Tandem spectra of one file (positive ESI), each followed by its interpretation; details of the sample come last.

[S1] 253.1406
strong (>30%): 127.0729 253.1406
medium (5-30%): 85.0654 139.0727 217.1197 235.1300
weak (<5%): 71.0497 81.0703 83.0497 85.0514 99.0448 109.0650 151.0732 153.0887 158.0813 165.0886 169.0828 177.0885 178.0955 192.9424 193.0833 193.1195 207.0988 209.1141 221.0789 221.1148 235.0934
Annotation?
Tentative composition C10H17N6O2+. (p = 0.58). Eluted at 1.8 min.
Annotated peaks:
253.1406 = C10H17N6O2+ (precursor)
235.1300 = C10H15N6O+ (H2O lost)
217.1197 = C10H13N6+ (2 H2O lost)
193.1195 = C8H13N6+ (C2H4O2 lost)
99.0448 = C5H7O2+ (C5H10N6 lost)
85.0654 = C5H9O+ (C5H8N6O lost)
83.0497 = C5H7O+ (C5H10N6O lost)
81.0703 = C6H9+ (C4H8N6O2 lost)

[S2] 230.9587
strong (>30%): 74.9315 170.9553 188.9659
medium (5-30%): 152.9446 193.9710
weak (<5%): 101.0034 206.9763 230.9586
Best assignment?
Reads as inorganic or metal-containing ion. (p = 0.80). Eluted at 1.5 min.

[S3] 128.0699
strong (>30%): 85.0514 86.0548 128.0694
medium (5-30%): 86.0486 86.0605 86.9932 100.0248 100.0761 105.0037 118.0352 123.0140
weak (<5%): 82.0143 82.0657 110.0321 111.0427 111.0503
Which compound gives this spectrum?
Neutral losses: CO to 100.0761, C2H2O to 86.0605. By mass alone: 100.0761 C5H10NO+, 86.0605 C4H8NO+, 82.0657 C5H8N+. No confident formula. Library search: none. Eluted at 1.6 min.

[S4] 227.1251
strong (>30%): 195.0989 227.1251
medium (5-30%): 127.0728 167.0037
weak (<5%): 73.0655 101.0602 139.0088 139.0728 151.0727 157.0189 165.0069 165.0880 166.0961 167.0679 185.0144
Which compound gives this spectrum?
Neutral losses: CH4O to 195.0989. No confident formula. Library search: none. Eluted at 1.6 min.

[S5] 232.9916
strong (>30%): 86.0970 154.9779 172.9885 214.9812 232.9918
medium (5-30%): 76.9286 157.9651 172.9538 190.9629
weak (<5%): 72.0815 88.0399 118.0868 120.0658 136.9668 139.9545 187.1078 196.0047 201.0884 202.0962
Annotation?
Reads as inorganic or metal-containing ion. (p = 0.80). Eluted at 1.8 min.

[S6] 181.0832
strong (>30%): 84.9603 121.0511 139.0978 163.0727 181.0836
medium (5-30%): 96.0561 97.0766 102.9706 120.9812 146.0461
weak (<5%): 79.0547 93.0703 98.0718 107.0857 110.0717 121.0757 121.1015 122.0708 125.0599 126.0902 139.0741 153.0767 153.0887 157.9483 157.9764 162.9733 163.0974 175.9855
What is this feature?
Tentative composition C6H9N6O+. (p = 0.67). Eluted at 1.6 min.
Candidates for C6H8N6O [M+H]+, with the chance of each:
(2,6-diamino-7H-purin-8-yl)methanol, Nc1nc(N)c2[nH]c(CO)nc2n1, p=34%
something else, p=66%
Annotated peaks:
181.0836 = C6H9N6O+ (precursor)
163.0727 = C6H7N6+ (H2O lost)
146.0461 = C6H4N5+ (H2O + NH3 lost)
121.0511 = C5H5N4+ (CH4N2O lost)
110.0717 = C5H8N3+ (CHN3O lost)
96.0561 = C4H6N3+ (C2H3N3O lost)

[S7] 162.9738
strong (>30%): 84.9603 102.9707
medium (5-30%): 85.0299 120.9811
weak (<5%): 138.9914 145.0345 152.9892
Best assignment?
Likely calcium adduct ion: CaC3H7O3S+. (p = 0.65). Eluted at 1.5 min.

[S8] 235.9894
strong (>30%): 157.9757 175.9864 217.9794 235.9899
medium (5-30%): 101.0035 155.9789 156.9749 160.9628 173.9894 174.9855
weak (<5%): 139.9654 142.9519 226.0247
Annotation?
Reads as inorganic or metal-containing ion. (p = 0.80). Eluted at 1.5 min.

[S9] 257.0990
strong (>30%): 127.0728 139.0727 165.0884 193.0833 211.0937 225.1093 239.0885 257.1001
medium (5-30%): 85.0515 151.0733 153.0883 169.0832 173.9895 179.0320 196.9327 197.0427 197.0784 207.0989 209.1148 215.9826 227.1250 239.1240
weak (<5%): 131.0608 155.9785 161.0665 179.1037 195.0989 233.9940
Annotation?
Neutral losses: H2O to 239.0885, CH2O2 to 211.0937, CH2O2 + H2O to 193.0833. No confident formula. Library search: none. Eluted at 1.7 min.

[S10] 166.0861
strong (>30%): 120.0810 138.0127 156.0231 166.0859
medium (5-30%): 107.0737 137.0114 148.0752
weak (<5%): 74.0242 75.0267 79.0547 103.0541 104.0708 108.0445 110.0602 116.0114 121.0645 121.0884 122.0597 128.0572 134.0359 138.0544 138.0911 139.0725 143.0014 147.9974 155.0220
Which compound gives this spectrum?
C9H12NO2+; most likely C9H11NO2 as [M+H]+. No structure assigned. Eluted at 1.6 min.

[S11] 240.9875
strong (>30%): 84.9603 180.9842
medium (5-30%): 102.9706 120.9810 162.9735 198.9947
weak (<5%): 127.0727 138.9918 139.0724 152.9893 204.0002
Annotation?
Reads as inorganic or metal-containing ion. (p = 0.80). Eluted at 1.5 min.

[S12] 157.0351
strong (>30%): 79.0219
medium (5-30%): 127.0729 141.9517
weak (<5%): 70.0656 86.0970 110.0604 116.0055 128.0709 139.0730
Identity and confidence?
The ion is C4H13O2S2+. This scan alone may not settle the call. (p = 0.97). Eluted at 1.7 min.
Annotated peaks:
79.0219 = C2H7OS+ (C2H6OS lost)

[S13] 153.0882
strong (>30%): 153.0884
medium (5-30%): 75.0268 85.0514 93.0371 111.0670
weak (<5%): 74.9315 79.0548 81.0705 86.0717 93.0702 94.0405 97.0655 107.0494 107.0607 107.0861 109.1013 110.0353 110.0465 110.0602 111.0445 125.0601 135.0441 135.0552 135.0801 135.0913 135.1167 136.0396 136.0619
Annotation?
The ion is C5H9N6+. Eluted at 1.8 min.

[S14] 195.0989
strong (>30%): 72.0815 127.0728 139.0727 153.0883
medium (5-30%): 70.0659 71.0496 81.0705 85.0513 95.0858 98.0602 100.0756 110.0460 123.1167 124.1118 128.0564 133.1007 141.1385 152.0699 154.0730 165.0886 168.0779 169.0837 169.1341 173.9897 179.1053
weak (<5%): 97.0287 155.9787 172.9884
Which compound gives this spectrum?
Neutral losses: CH2O to 165.0886, C2H2O to 153.0883. By mass alone: 123.1167 C9H15+, 100.0756 C5H10NO+, 95.0858 C7H11+, 81.0705 C6H9+, 71.0496 C4H7O+. No confident formula. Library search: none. Eluted at 1.8 min.

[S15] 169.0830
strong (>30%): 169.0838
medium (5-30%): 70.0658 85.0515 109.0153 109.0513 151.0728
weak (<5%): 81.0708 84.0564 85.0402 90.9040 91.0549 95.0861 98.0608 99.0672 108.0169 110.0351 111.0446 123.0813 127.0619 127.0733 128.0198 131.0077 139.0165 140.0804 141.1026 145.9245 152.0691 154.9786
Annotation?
C5H9N6O+; most likely C5H8N6O as [M+H]+. No structure assigned. (p = 0.86). Eluted at 1.6 min.
Candidates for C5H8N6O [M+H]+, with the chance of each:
4-(2-methyliminohydrazinyl)-1H-imidazole-5-carboxamide, CN=NNc1nc[nH]c1C(N)=O, p=47%
something else, p=53%
Annotated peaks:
169.0838 = C5H9N6O+ (precursor)
127.0619 = C4H7N4O+ (CH2N2 lost)
110.0351 = C4H4N3O+ (CH5N3 lost)
109.0513 = C4H5N4+ (CH4N2O lost)
85.0402 = C3H5N2O+ (C2H4N4 lost)
84.0564 = C3H6N3+ (C2H3N3O lost)

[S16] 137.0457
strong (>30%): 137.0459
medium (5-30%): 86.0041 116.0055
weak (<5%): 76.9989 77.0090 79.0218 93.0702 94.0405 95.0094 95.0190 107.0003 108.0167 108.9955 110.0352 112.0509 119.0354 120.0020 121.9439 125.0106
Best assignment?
The ion is C5H5N4O+. This scan alone may not settle the call. Eluted at 1.5 min.

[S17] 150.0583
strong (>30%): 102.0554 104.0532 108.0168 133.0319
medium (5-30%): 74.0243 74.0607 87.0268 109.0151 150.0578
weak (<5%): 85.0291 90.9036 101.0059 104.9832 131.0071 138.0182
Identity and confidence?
[M+H]+ of C5H11NO2S, probably Methionine, CSCCC(N)C(=O)O. Likely class: Carboxylic acids and derivatives. (p = 0.73). Eluted at 1.7 min.
Candidates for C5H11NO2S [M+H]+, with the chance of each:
Methionine, CSCCC(N)C(=O)O, p=73%
something else, p=27%
Annotated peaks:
150.0578 = C5H12NO2S+ (precursor)
133.0319 = C5H9O2S+ (NH3 lost)
104.0532 = C4H10NS+ (CH2O2 lost)
102.0554 = C4H8NO2+ (CH4S lost)
87.0268 = C4H7S+ (CH5NO2 lost)
85.0291 = C4H5O2+ (CH7NS lost)
74.0607 = C3H8NO+ (C2H4OS lost)
74.0243 = C2H4NO2+ (C3H8S lost)

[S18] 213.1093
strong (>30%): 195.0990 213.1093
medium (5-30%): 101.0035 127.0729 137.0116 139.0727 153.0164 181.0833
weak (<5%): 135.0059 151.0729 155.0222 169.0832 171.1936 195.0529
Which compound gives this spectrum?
C7H13N6O2+; most likely C7H12N6O2 as [M+H]+. No structure assigned. (p = 0.70). Eluted at 1.5 min.
Annotated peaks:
213.1093 = C7H13N6O2+ (precursor)
195.0990 = C7H11N6O+ (H2O lost)
181.0833 = C6H9N6O+ (CH4O lost)

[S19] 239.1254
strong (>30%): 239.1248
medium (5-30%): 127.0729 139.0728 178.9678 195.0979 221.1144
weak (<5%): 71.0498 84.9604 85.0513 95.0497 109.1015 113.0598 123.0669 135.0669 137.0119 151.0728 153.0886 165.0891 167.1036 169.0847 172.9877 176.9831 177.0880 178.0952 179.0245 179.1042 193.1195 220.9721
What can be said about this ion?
Tentative composition C9H15N6O2+. (p = 0.57). Eluted at 1.7 min.
Annotated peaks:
239.1248 = C9H15N6O2+ (precursor)
221.1144 = C9H13N6O+ (H2O lost)
193.1195 = C8H13N6+ (CH2O2 lost)
179.1042 = C7H11N6+ (C2H4O2 lost)
177.0880 = C7H9N6+ (C2H6O2 lost)
167.1036 = C6H11N6+ (C3H4O2 lost)
165.0891 = C6H9N6+ (C3H6O2 lost)
135.0669 = C6H7N4+ (C3H8N2O2 lost)
123.0669 = C5H7N4+ (C4H8N2O2 lost)
71.0498 = C4H7O+ (C5H8N6O lost)

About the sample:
Organism listed for the study: Streptomyces
Mass spectrometer: Q Exactive
Study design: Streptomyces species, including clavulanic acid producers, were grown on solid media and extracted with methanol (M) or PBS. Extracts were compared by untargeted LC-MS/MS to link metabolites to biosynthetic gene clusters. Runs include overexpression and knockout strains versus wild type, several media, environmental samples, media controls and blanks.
Extract: methanol
Dataset: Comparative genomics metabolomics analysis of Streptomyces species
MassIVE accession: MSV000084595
